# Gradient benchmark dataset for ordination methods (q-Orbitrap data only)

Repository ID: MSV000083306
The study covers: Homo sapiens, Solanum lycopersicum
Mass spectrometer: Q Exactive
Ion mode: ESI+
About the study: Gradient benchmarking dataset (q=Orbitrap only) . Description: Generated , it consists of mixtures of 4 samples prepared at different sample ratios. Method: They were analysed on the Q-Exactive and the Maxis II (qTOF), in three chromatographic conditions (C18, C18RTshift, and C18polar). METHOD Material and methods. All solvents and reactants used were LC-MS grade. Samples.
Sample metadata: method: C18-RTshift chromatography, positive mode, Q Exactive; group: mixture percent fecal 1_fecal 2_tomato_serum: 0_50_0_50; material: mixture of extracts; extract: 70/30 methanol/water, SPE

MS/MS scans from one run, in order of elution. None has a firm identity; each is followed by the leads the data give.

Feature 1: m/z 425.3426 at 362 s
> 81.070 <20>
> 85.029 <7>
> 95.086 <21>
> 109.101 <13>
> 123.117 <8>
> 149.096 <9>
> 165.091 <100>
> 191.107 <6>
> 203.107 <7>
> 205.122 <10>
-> [M+H]+ of C29H44O2; a weak lead is alpha-Tocotrienol, CC(C)=CCCC(C)=CCCC(C)=CCCC1(C)CCc2c(C)c(O)c(C)c(C)c2O1 or something close to it. Class: Prenol lipids. (p = 0.52).
Ranked candidates for C29H44O2 [M+H]+: 38% alpha-Tocotrienol, CC(C)=CCCC(C)=CCCC(C)=CCCC1(C)CCc2c(C)c(O)c(C)c(C)c2O1; 3% C=CC(=C(C)CCC=C(C)CCCC(C)C)C1(C)CCc2c(C)c(O)c(C)c(C)c2O1; 59% not listed

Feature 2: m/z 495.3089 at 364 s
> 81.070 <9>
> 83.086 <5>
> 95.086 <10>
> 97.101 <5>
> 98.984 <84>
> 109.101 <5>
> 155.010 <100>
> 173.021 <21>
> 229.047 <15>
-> Likely formula C24H47O8P ([M+H]+, ion C24H48O8P+). (p = 0.99)

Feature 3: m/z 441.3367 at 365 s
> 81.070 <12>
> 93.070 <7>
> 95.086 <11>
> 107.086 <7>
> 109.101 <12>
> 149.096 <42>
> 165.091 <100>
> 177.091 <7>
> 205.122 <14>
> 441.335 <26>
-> [M+H]+ of C29H44O3; a weak lead is 13'-hydroxy-alpha-tocotrienol, CC(=CCCC(C)=CCCC(C)=CCCC1(C)CCc2c(C)c(O)c(C)c(C)c2O1)CO or something close to it. Class: Prenol lipids. (p = 0.51).
Ranked candidates for C29H44O3 [M+H]+: 18% 13'-hydroxy-alpha-tocotrienol, CC(=CCCC(C)=CCCC(C)=CCCC1(C)CCc2c(C)c(O)c(C)c(C)c2O1)CO; 6% Vatiquinone, CC(C)=CCCC(C)=CCCC(C)=CCCC(C)(O)CCC1=C(C)C(=O)C(C)=C(C)C1=O; 76% not listed

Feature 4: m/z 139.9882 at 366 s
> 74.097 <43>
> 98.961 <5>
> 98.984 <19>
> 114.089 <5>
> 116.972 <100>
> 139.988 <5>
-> Reads as inorganic or metal-containing ion. (p = 0.80)

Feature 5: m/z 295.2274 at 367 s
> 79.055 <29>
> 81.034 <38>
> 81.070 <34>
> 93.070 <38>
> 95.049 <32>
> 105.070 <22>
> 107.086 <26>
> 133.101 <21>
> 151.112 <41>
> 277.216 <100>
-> Precursor loses H2O to 277.216. Likely formula C18H30O3 ([M+H]+, ion C18H31O3+). Class: Fatty Acyls. (p = 0.97)

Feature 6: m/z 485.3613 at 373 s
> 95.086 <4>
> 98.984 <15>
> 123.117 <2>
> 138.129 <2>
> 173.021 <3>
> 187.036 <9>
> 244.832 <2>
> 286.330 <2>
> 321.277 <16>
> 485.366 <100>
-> Low-mass fragments fit 123.117 C9H15+, 95.086 C7H11+.

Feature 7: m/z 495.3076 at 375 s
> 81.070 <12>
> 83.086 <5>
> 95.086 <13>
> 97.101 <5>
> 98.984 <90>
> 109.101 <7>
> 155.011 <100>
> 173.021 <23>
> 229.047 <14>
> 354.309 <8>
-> Likely formula C24H47O8P ([M+H]+, ion C24H48O8P+). Class: Glycerophospholipids. (p = 0.98)

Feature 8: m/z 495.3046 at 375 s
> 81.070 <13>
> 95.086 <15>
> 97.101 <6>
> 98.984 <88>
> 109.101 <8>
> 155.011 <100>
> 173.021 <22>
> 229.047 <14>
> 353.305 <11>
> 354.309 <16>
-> Low-mass fragments fit 109.101 C8H13+, 97.101 C7H13+, 95.086 C7H11+, 81.070 C6H9+.

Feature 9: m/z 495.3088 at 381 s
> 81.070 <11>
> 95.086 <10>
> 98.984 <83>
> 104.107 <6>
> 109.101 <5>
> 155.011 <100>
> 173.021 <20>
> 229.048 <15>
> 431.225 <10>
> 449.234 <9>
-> Likely formula C24H47O8P ([M+H]+, ion C24H48O8P+). (p = 0.97)

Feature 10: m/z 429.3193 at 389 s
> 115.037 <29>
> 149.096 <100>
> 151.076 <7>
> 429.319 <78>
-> Likely formula C22H46O6 ([M+Na]+, ion C22H46NaO6+). (p = 0.73)

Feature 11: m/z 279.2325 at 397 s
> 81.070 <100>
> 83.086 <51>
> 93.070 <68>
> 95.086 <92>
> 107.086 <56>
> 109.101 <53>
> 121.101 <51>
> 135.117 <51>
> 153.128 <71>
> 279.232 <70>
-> Composition C18H31O2+; not identified further. Class: Fatty Acyls. (p = 1.00)

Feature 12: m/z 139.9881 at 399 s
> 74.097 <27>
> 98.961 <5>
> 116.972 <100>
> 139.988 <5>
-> Reads as inorganic or metal-containing ion. (p = 0.80)

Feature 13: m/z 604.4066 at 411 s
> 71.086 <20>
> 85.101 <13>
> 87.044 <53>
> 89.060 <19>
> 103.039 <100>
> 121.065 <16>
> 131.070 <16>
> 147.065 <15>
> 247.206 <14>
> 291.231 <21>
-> [M+NH4]+ of C31H54O10; a weak lead is CCCCCCCCCc1ccc(OCCOCCOCCOCCOCCOCCOCCOCC(=O)O)cc1 or something close to it. Class: Phenol ethers. (p = 0.52).
Ranked candidates for C31H54O10 [M+NH4]+: 28% CCCCCCCCCc1ccc(OCCOCCOCCOCCOCCOCCOCCOCC(=O)O)cc1; 5% CCC(C)CCC(CC)c1ccc(OCCOCCOCCOCCOCCOCCOCCOCC(=O)O)cc1; 3% CCCCCCC(C)(C)c1ccc(OCCOCCOCCOCCOCCOCCOCCOCC(=O)O)cc1 (in silico); 64% not listed

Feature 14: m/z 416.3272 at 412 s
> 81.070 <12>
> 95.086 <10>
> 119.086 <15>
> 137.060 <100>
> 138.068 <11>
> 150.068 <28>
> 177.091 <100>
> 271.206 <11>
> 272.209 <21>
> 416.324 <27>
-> Low-mass fragments fit 137.060 C8H9O2+, 119.086 C9H11+, 95.086 C7H11+, 81.070 C6H9+. Tentative formulas, best first: C25H42N3O2+ 0.81. If right, neutral C25H41N3O2, [M+H]+.

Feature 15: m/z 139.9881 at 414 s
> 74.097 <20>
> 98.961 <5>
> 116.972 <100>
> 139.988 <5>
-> Reads as inorganic or metal-containing ion. (p = 0.80)

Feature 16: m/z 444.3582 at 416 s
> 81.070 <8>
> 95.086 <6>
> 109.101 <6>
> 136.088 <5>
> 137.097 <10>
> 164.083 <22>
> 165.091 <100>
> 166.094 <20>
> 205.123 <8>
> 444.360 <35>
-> Low-mass fragments fit 165.091 C10H13O2+, 137.097 C9H13O+, 109.101 C8H13+, 95.086 C7H11+, 81.070 C6H9+.

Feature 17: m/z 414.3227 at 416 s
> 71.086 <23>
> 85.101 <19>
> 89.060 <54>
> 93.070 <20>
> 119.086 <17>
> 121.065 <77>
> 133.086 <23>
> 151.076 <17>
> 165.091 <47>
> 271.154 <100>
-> Likely formula C23H40O5 ([M+NH4]+, ion C23H44NO5+). (p = 0.97).
Ranked candidates for C23H40O5 [M+NH4]+: 30% CCCCCCC(C)(C)c1ccc(OCCOCCOCCOCCO)cc1; 70% not listed

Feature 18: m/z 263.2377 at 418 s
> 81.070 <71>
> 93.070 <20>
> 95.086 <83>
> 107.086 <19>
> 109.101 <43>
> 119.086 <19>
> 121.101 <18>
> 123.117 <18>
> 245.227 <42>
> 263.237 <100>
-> Precursor loses H2O to 245.227. Composition C18H31O+; not identified further. Class: Fatty Acyls. (p = 1.00)

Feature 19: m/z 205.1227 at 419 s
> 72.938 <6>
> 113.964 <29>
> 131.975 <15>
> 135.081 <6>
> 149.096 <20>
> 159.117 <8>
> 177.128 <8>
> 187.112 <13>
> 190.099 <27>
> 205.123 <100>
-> Precursor loses H2O to 187.112, CO to 177.128, CH2O2 to 159.117. Likely formula C13H16O2 ([M+H]+, ion C13H17O2+). (p = 0.95).
Ranked candidates for C13H16O2 [M+H]+: 26% 2,5,7,8-tetramethyl-2H-chromen-6-ol, Cc1c(C)c2c(c(C)c1O)C=CC(C)O2; 4% 2,2,3,5,6-pentamethyl-1-benzofuran-4-one, CC1=C(C)C(=O)C2=C(C)C(C)(C)OC2=C1; 70% not listed

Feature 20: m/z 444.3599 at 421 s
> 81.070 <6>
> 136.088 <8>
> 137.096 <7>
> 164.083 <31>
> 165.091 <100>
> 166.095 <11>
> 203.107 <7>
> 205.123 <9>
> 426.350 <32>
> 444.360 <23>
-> Precursor loses H2O to 426.350. Low-mass fragments fit 165.091 C10H13O2+, 137.096 C9H13O+, 81.070 C6H9+. Tentative formulas, best first: C27H46N3O2+ 0.83. If right, neutral C27H45N3O2, [M+H]+.

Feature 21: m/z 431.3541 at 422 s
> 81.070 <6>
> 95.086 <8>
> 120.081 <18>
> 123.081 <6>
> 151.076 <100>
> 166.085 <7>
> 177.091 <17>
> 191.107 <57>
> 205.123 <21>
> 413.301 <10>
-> Low-mass fragments fit 151.076 C9H11O2+, 123.081 C8H11O+, 120.081 C8H10N+, 95.086 C7H11+, 81.070 C6H9+. Tentative formulas, best first: C28H47O3+ 0.27.

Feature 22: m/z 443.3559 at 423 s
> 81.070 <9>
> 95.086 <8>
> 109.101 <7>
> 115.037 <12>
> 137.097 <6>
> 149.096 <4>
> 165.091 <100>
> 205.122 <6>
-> Low-mass fragments fit 165.091 C10H13O2+, 137.097 C9H13O+, 109.101 C8H13+, 95.086 C7H11+, 81.070 C6H9+. Tentative formulas, best first: C26H51O3S+ 0.48.

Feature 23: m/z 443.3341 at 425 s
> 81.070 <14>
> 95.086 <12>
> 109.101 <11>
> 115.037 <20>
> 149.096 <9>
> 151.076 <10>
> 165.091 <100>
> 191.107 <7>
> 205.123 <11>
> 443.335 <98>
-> Low-mass fragments fit 165.091 C10H13O2+, 151.076 C9H11O2+, 149.096 C10H13O+, 109.101 C8H13+, 95.086 C7H11+, 81.070 C6H9+.

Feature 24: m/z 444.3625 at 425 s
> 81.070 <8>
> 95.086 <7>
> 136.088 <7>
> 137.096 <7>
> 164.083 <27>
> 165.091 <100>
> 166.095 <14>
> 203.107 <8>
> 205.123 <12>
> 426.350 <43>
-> Low-mass fragments fit 165.091 C10H13O2+, 137.096 C9H13O+, 95.086 C7H11+, 81.070 C6H9+.

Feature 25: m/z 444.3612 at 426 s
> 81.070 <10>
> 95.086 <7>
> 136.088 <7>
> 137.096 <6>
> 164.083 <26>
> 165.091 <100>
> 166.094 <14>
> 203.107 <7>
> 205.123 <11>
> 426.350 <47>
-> Precursor loses H2O to 426.350. Low-mass fragments fit 165.091 C10H13O2+, 137.096 C9H13O+, 95.086 C7H11+, 81.070 C6H9+. Tentative formulas, best first: C25H51NO3P+ 0.36.

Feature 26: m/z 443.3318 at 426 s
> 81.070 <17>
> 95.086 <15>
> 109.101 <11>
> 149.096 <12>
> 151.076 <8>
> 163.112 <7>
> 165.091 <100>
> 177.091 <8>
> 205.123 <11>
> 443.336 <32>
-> Low-mass fragments fit 165.091 C10H13O2+, 163.112 C11H15O+, 151.076 C9H11O2+, 149.096 C10H13O+, 109.101 C8H13+, 95.086 C7H11+, 81.070 C6H9+. Tentative formulas, best first: C24H47N2O3S+ 0.09.

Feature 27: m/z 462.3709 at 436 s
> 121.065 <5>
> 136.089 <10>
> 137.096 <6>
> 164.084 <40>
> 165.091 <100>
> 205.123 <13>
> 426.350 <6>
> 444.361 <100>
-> Precursor loses H2O to 444.361. Low-mass fragments fit 165.091 C10H13O2+, 137.096 C9H13O+. Tentative formulas, best first: C25H53NO4P+ 0.78; C27H48N3O3+ 0.14. If right, neutral C25H52NO4P, [M+H]+.

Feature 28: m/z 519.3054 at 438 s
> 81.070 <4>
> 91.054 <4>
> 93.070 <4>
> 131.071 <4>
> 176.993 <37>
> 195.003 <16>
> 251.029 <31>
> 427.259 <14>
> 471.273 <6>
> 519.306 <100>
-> Likely formula C24H49O8P ([M+Na]+, ion C24H49NaO8P+). (p = 0.95)

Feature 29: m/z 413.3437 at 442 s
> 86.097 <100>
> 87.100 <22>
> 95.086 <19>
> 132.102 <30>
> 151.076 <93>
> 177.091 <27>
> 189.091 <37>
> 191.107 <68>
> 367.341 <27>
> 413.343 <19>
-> Low-mass fragments fit 151.076 C9H11O2+, 132.102 C6H14NO2+, 95.086 C7H11+, 86.097 C5H12N+.

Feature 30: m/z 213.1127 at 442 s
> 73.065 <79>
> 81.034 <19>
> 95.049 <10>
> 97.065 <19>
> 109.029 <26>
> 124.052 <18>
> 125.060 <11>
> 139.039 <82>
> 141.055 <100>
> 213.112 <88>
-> Likely formula C11H16O4 ([M+H]+, ion C11H17O4+). (p = 0.84)

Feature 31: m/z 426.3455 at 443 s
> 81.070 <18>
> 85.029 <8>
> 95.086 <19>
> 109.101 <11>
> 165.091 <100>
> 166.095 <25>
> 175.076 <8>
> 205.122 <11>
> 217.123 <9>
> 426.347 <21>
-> Low-mass fragments fit 165.091 C10H13O2+, 109.101 C8H13+, 95.086 C7H11+, 85.029 C4H5O2+, 81.070 C6H9+.

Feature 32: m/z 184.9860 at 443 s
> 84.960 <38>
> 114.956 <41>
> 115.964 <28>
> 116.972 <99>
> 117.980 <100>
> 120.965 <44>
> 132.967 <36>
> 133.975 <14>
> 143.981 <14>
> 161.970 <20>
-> Reads as inorganic or metal-containing ion. (p = 0.80)

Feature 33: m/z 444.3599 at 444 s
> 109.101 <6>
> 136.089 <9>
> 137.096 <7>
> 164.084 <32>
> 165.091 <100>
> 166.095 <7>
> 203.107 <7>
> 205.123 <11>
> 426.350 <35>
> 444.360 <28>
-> Precursor loses H2O to 426.350. Low-mass fragments fit 165.091 C10H13O2+, 137.096 C9H13O+, 109.101 C8H13+. Tentative formulas, best first: C27H46N3O2+ 0.85. If right, neutral C27H45N3O2, [M+H]+.

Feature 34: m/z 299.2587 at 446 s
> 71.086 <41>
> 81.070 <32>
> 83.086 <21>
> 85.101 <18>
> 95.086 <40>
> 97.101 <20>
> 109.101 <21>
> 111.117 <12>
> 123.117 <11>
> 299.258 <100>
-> Tentatively the lipid MG 15:0 (C18H36O4, [M+H-H2O]+). (p = 0.56)
